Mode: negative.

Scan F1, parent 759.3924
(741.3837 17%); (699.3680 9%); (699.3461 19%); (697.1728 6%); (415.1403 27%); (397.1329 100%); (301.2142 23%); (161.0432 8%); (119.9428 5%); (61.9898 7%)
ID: Neutral losses: H2O to 741.3837. No formula scored well. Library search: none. tR 201 s. CE 30.

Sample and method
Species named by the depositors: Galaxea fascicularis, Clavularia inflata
Instrument: ABI Sciex 6600 TripleTOF
Treatment: control (27 °C)
Method: HILIC, negative mode
Material: whole coral holobiont
Time: 72 h
This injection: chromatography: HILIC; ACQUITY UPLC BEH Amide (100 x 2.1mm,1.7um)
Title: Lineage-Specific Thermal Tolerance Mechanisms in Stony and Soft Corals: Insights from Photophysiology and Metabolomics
